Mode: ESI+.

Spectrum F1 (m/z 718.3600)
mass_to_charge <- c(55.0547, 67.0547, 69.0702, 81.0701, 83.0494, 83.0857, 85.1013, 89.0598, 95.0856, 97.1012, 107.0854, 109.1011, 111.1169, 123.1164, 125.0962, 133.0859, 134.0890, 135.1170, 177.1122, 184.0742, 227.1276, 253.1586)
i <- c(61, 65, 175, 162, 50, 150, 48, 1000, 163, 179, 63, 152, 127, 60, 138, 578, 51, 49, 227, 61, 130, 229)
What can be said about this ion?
Fragments with one fitting formula: 123.1164 C9H15+, 111.1169 C8H15+, 109.1011 C8H13+, 107.0854 C8H11+, 97.1012 C7H13+, 95.0856 C7H11+, 89.0598 C4H9O2+, 83.0857 C6H11+, 81.0701 C6H9+, 69.0702 C5H9+, 67.0547 C5H7+, 55.0547 C4H7+. Commonly read as 89.0598 (polyethylene glycol unit), though other structures fit. Formula candidates: C41H52NO10+ 0.12. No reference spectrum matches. tR 3.5 min.

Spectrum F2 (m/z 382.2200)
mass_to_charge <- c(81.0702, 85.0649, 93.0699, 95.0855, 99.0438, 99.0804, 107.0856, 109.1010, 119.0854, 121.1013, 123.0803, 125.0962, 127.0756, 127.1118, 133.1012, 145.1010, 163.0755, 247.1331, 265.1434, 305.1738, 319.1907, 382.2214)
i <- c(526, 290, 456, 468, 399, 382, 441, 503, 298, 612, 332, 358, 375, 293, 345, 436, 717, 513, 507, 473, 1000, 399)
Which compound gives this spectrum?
Fragments with one fitting formula: 145.1010 C11H13+, 133.1012 C10H13+, 121.1013 C9H13+, 119.0854 C9H11+, 109.1010 C8H13+, 107.0856 C8H11+, 95.0855 C7H11+, 93.0699 C7H9+, 81.0702 C6H9+. Formula candidates: C20H32NO6+ 0.27. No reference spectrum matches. tR 3.6 min.

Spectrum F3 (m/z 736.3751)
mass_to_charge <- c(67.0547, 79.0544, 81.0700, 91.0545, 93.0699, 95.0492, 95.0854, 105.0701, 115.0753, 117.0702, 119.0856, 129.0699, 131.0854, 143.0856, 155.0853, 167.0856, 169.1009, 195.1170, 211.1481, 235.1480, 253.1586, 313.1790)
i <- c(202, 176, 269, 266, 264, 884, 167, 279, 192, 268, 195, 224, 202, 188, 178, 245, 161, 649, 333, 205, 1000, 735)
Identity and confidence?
Fragments with one fitting formula: 169.1009 C13H13+, 155.0853 C12H11+, 143.0856 C11H11+, 131.0854 C10H11+, 129.0699 C10H9+, 119.0856 C9H11+, 117.0702 C9H9+, 105.0701 C8H9+, 95.0854 C7H11+, 93.0699 C7H9+, 91.0545 C7H7+, 81.0700 C6H9+, 79.0544 C6H7+, 67.0547 C5H7+. Commonly read as 91.0545 (benzyl or tropylium), though other structures fit. Formula candidates: C34H58NO16+ 0.30. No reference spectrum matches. tR 3.6 min.

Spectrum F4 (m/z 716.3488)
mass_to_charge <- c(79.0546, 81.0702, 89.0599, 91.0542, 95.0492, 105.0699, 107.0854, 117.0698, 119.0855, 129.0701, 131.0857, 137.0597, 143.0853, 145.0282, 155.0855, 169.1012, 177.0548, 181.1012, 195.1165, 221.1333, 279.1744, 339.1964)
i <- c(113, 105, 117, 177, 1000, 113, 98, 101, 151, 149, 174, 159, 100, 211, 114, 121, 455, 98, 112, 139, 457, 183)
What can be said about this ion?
Likely formula C34H50O15 ([M+NH4]+, ion C34H54NO15+). (p = 0.76). tR 3.6 min.
Peak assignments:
79.0546 = C6H7+
81.0702 = C6H9+
89.0599 = C4H9O2+
91.0542 = C7H7+
95.0492 = C6H7O+
105.0699 = C8H9+
107.0854 = C8H11+
117.0698 = C9H9+
119.0855 = C9H11+
129.0701 = C10H9+
131.0857 = C10H11+
137.0597 = C8H9O2+
143.0853 = C11H11+
145.0282 = C9H5O2+
155.0855 = C12H11+
169.1012 = C13H13+
177.0548 = C10H9O3+
181.1012 = C14H13+
195.1165 = C15H15+
221.1333 = C17H17+
279.1744 = C20H23O+
339.1964 = C22H27O3+

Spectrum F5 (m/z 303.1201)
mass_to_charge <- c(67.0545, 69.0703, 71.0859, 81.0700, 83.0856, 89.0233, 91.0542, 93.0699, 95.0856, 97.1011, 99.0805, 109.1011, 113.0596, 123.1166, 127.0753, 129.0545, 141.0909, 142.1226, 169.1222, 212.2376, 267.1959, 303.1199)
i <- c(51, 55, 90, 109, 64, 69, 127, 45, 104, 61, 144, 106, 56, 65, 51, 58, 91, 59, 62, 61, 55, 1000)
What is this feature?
Tentative composition C15H20NaO5+. (p = 0.56). tR 3.7 min.
Peak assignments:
67.0545 = C5H7+
69.0703 = C5H9+
71.0859 = C5H11+
81.0700 = C6H9+
83.0856 = C6H11+
89.0233 = C3H5O3+
91.0542 = C7H7+
93.0699 = C7H9+
95.0856 = C7H11+
97.1011 = C7H13+
99.0805 = C6H11O+
109.1011 = C8H13+
113.0596 = C6H9O2+
123.1166 = C9H15+
127.0753 = C7H11O2+
129.0545 = C6H9O3+
141.0909 = C8H13O2+
169.1222 = C10H17O2+
303.1199 = C15H20NaO5+ (precursor)

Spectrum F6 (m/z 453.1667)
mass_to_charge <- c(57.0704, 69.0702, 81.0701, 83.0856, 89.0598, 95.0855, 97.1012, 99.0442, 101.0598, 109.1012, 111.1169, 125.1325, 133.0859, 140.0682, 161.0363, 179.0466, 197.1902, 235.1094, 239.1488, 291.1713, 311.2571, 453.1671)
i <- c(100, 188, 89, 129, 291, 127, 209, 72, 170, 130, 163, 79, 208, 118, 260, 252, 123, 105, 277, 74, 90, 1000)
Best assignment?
Fragments with one fitting formula: 125.1325 C9H17+, 111.1169 C8H15+, 109.1012 C8H13+, 97.1012 C7H13+, 95.0855 C7H11+, 89.0598 C4H9O2+, 83.0856 C6H11+, 81.0701 C6H9+, 69.0702 C5H9+, 57.0704 C4H9+. Commonly read as 89.0598 (polyethylene glycol unit), though other structures fit. Formula candidates: C22H30O8P+ 0.42. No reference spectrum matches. tR 3.7 min.

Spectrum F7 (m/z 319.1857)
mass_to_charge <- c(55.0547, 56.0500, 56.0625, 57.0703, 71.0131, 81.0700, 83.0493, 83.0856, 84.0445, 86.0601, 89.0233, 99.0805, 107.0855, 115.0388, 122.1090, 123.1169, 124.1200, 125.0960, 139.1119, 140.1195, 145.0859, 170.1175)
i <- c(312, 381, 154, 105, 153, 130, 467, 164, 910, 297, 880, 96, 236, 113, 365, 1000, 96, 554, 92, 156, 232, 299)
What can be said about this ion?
Likely formula C14H23NO6 ([M+NH4]+, ion C14H27N2O6+). Another ion of the same compound would help confirm this. (p = 0.79). tR 3.8 min.
Peak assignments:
55.0547 = C4H7+
56.0500 = C3H6N+
57.0703 = C4H9+
71.0131 = C3H3O2+
81.0700 = C6H9+
83.0493 = C5H7O+
83.0856 = C6H11+
84.0445 = C4H6NO+
86.0601 = C4H8NO+
89.0233 = C3H5O3+
99.0805 = C6H11O+
107.0855 = C8H11+
115.0388 = C5H7O3+
123.1169 = C9H15+
125.0960 = C8H13O+
139.1119 = C9H15O+
145.0859 = C7H13O3+
170.1175 = C9H16NO2+

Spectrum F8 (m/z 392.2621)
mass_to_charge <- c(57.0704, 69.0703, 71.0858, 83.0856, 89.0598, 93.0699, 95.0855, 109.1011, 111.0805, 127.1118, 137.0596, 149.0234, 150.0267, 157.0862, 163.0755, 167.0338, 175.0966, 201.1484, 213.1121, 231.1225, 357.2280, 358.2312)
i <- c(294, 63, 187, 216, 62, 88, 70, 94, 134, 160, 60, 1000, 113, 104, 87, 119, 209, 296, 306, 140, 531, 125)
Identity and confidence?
Tentative composition C19H38NO7+. tR 3.8 min.
Peak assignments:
57.0704 = C4H9+
69.0703 = C5H9+
71.0858 = C5H11+
83.0856 = C6H11+
89.0598 = C4H9O2+
93.0699 = C7H9+
95.0855 = C7H11+
109.1011 = C8H13+
111.0805 = C7H11O+
127.1118 = C8H15O+
137.0596 = C8H9O2+
149.0234 = C8H5O3+
157.0862 = C8H13O3+
163.0755 = C10H11O2+
167.0338 = C8H7O4+
175.0966 = C8H15O4+
201.1484 = C11H21O3+
213.1121 = C11H17O4+
231.1225 = C11H19O5+
357.2280 = C19H33O6+

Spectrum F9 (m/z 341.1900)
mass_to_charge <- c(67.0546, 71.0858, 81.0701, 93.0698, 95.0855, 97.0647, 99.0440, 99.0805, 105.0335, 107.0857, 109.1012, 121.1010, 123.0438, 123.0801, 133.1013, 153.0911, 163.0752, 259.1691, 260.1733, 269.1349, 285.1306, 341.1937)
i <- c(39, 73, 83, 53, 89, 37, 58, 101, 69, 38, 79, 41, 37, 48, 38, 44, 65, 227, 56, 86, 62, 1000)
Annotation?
Fragments with one fitting formula: 133.1013 C10H13+, 121.1010 C9H13+, 109.1012 C8H13+, 107.0857 C8H11+, 95.0855 C7H11+, 93.0698 C7H9+, 81.0701 C6H9+, 71.0858 C5H11+, 67.0546 C5H7+. Formula: undetermined. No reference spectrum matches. tR 3.8 min.

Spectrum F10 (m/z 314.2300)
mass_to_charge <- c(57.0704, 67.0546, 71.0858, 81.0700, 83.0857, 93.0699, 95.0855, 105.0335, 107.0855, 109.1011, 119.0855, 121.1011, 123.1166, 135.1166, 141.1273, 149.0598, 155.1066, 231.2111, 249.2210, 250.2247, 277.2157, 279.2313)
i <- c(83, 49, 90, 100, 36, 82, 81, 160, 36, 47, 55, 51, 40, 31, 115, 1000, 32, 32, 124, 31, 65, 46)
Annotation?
Tentative composition C17H32NO4+. (p = 0.59). tR 3.8 min.
Peak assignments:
57.0704 = C4H9+
67.0546 = C5H7+
71.0858 = C5H11+
81.0700 = C6H9+
93.0699 = C7H9+
95.0855 = C7H11+
105.0335 = C7H5O+
109.1011 = C8H13+
119.0855 = C9H11+
121.1011 = C9H13+
123.1166 = C9H15+
141.1273 = C9H17O+
149.0598 = C9H9O2+

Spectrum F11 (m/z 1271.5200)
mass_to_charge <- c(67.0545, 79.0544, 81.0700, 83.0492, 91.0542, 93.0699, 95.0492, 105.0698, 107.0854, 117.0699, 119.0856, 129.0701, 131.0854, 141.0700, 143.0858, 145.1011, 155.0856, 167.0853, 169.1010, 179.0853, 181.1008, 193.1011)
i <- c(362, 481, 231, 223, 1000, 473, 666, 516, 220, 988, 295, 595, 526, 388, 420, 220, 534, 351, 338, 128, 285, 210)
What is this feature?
Fragments with one fitting formula: 169.1010 C13H13+, 155.0856 C12H11+, 145.1011 C11H13+, 143.0858 C11H11+, 141.0700 C11H9+, 131.0854 C10H11+, 129.0701 C10H9+, 119.0856 C9H11+, 117.0699 C9H9+, 107.0854 C8H11+, 105.0698 C8H9+, 93.0699 C7H9+, 91.0542 C7H7+, 81.0700 C6H9+, 79.0544 C6H7+, 67.0545 C5H7+. Commonly read as 91.0542 (benzyl or tropylium), though other structures fit. Formula: undetermined. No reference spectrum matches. tR 3.9 min.

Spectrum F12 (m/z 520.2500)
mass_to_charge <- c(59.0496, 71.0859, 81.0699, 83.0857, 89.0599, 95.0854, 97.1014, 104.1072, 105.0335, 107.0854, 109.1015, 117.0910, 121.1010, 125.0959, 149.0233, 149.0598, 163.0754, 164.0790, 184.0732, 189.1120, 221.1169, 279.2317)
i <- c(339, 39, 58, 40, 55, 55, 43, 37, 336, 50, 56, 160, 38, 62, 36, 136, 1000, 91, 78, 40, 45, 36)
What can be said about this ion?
Tentative composition C27H38NO9+. A better scan would help confirm this. (p = 0.71). tR 4.0 min.
Peak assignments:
59.0496 = C3H7O+
81.0699 = C6H9+
89.0599 = C4H9O2+
95.0854 = C7H11+
97.1014 = C7H13+
105.0335 = C7H5O+
107.0854 = C8H11+
109.1015 = C8H13+
117.0910 = C6H13O2+
125.0959 = C8H13O+
149.0598 = C9H9O2+
163.0754 = C10H11O2+
189.1120 = C9H17O4+
221.1169 = C13H17O3+

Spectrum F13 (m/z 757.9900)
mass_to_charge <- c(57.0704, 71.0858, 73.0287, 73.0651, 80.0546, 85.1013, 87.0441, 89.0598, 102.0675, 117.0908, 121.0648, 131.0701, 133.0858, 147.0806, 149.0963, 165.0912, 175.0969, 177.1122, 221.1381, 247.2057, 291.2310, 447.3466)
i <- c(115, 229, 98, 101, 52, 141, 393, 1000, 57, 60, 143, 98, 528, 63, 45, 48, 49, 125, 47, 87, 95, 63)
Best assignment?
Fragments with one fitting formula: 89.0598 C4H9O2+, 87.0441 C4H7O2+, 85.1013 C6H13+, 73.0287 C3H5O2+, 71.0858 C5H11+, 57.0704 C4H9+. Commonly read as 89.0598 (polyethylene glycol unit), though other structures fit. Formula: undetermined. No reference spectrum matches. tR 4.3 min.

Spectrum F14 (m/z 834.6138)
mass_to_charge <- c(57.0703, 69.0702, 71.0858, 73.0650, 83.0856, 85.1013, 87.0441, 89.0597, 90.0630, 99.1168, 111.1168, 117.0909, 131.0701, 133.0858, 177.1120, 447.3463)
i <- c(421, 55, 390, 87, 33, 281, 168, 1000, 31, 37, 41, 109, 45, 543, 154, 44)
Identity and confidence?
Likely formula C41H84O15 ([M+NH4]+, ion C41H88NO15+). Class: Organooxygen compounds. (p = 0.83). tR 4.5 min.
Ranked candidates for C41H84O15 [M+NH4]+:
28% CCCCCCCCCCCCCOCCOCCOCCOCCOCCOCCOCCOCCOCCOCCOCCOCCOCCOCCO
6% CC(C)CCCCCCCCCCOCCOCCOCCOCCOCCOCCOCCOCCOCCOCCOCCOCCOCCOCCO
66% none of these
Peak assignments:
57.0703 = C4H9+
69.0702 = C5H9+
71.0858 = C5H11+
73.0650 = C4H9O+
85.1013 = C6H13+
87.0441 = C4H7O2+
89.0597 = C4H9O2+
111.1168 = C8H15+
117.0909 = C6H13O2+
131.0701 = C6H11O3+
133.0858 = C6H13O3+
177.1120 = C8H17O4+
447.3463 = C28H47O4+

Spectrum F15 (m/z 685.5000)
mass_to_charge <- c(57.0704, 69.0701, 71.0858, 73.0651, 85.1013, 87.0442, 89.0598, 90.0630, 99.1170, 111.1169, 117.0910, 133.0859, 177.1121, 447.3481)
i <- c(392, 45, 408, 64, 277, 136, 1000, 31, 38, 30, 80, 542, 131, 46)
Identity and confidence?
Fragments with one fitting formula: 89.0598 C4H9O2+, 87.0442 C4H7O2+, 85.1013 C6H13+, 71.0858 C5H11+, 57.0704 C4H9+. Commonly read as 89.0598 (polyethylene glycol unit), though other structures fit. Formula candidates: C37H69N2O9+ 0.09. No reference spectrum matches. tR 4.6 min.

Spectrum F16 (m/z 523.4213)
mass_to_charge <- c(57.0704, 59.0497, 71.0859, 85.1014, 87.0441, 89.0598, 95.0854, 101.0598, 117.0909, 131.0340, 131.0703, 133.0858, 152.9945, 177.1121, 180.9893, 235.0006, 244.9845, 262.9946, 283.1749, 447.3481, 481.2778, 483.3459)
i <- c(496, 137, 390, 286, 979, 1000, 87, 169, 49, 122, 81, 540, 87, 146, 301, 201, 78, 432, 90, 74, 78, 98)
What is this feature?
Tentative composition C28H59O8+. (p = 0.56). tR 5.1 min.
Ranked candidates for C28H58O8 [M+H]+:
46% CCCCCCCCCCCCCCOCCOCCOCCOCCOCCOCCOCCO
54% none of these
Peak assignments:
57.0704 = C4H9+
59.0497 = C3H7O+
71.0859 = C5H11+
85.1014 = C6H13+
87.0441 = C4H7O2+
95.0854 = C7H11+
101.0598 = C5H9O2+
117.0909 = C6H13O2+
131.0340 = C5H7O4+
131.0703 = C6H11O3+
283.1749 = C12H27O7+

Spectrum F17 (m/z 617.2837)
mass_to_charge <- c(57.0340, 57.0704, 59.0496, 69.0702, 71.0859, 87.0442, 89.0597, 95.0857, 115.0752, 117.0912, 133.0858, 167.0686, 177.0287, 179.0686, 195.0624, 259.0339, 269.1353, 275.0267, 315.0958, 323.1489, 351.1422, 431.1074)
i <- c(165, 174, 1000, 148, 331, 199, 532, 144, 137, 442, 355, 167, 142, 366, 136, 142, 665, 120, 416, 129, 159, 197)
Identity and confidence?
Tentative composition C28H51KO10P+. Another ion of the same compound would help confirm this. (p = 0.61). tR 5.1 min.
Peak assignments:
57.0340 = C3H5O+
57.0704 = C4H9+
59.0496 = C3H7O+
69.0702 = C5H9+
71.0859 = C5H11+
87.0442 = C4H7O2+
89.0597 = C4H9O2+
95.0857 = C7H11+
115.0752 = C6H11O2+
117.0912 = C6H13O2+
133.0858 = C6H13O3+
323.1489 = C17H23O6+

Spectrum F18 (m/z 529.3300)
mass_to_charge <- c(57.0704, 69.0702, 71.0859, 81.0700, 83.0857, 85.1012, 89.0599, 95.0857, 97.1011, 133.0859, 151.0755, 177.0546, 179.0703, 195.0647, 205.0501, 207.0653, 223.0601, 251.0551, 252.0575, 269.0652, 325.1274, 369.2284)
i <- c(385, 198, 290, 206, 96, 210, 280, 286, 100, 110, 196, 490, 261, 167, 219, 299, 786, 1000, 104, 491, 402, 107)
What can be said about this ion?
Fragments with one fitting formula: 97.1011 C7H13+, 95.0857 C7H11+, 89.0599 C4H9O2+, 85.1012 C6H13+, 83.0857 C6H11+, 81.0700 C6H9+, 71.0859 C5H11+, 69.0702 C5H9+, 57.0704 C4H9+. Commonly read as 89.0599 (polyethylene glycol unit), though other structures fit. Formula candidates: C28H50O7P+ 0.23. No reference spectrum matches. tR 5.2 min.

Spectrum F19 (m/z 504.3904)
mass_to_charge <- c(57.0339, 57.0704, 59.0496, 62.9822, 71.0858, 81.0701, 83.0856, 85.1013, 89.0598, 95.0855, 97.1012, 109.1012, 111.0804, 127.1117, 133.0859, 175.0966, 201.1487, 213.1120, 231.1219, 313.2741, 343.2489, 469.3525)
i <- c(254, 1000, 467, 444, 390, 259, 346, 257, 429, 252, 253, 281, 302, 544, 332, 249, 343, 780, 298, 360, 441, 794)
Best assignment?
Tentative composition C27H54NO7+. tR 5.3 min.
Peak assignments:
57.0339 = C3H5O+
57.0704 = C4H9+
59.0496 = C3H7O+
71.0858 = C5H11+
81.0701 = C6H9+
83.0856 = C6H11+
85.1013 = C6H13+
95.0855 = C7H11+
97.1012 = C7H13+
109.1012 = C8H13+
111.0804 = C7H11O+
127.1117 = C8H15O+
175.0966 = C8H15O4+
201.1487 = C11H21O3+
213.1120 = C11H17O4+
231.1219 = C11H19O5+
313.2741 = C19H37O3+
343.2489 = C19H35O5+
469.3525 = C27H49O6+

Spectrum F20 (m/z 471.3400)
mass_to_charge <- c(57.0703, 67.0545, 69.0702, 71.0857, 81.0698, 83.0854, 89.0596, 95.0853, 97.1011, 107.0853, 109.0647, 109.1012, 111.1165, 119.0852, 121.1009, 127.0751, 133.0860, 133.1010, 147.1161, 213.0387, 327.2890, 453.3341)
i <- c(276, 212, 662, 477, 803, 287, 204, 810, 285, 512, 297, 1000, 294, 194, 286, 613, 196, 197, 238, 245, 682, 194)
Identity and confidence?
Fragments with one fitting formula: 133.1010 C10H13+, 121.1009 C9H13+, 119.0852 C9H11+, 111.1165 C8H15+, 109.1012 C8H13+, 107.0853 C8H11+, 97.1011 C7H13+, 95.0853 C7H11+, 89.0596 C4H9O2+, 83.0854 C6H11+, 81.0698 C6H9+, 71.0857 C5H11+, 69.0702 C5H9+, 67.0545 C5H7+, 57.0703 C4H9+. Commonly read as 89.0596 (polyethylene glycol unit), though other structures fit. Formula: undetermined. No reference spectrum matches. tR 5.3 min.

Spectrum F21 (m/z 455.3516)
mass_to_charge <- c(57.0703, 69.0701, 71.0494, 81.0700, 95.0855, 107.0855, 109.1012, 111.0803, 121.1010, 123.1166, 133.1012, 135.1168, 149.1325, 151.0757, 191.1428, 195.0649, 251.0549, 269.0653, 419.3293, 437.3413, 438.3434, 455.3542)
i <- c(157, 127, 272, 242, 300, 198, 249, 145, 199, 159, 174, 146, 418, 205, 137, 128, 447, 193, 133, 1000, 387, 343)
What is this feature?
Likely formula C30H46O3 ([M+H]+, ion C30H47O3+). (p = 0.79). tR 5.3 min.
Peak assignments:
57.0703 = C4H9+
69.0701 = C5H9+
71.0494 = C4H7O+
81.0700 = C6H9+
95.0855 = C7H11+
107.0855 = C8H11+
109.1012 = C8H13+
111.0803 = C7H11O+
121.1010 = C9H13+
123.1166 = C9H15+
133.1012 = C10H13+
135.1168 = C10H15+
149.1325 = C11H17+
151.0757 = C9H11O2+
191.1428 = C13H19O+
419.3293 = C30H43O+
437.3413 = C30H45O2+
455.3542 = C30H47O3+ (precursor)

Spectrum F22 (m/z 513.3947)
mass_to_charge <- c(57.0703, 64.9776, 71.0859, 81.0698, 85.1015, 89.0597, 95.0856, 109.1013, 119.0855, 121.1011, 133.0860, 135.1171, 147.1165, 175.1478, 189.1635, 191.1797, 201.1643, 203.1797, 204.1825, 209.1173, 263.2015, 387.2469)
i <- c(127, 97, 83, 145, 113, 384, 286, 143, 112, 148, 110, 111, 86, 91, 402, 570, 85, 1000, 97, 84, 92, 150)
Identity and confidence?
Tentative composition C33H53O4+. (p = 0.81). tR 5.5 min.
Peak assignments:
57.0703 = C4H9+
71.0859 = C5H11+
81.0698 = C6H9+
85.1015 = C6H13+
95.0856 = C7H11+
109.1013 = C8H13+
119.0855 = C9H11+
121.1011 = C9H13+
135.1171 = C10H15+
147.1165 = C11H15+
175.1478 = C13H19+
189.1635 = C14H21+
191.1797 = C14H23+
201.1643 = C15H21+
203.1797 = C15H23+
209.1173 = C12H17O3+
263.2015 = C17H27O2+

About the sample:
Species: Homo sapiens
MS platform: Q Exactive
This injection: extract: ethanol-water (9:1); method: C18 reverse phase, positive ESI, Q Exactive; time: day 14; material: oral cavity swab
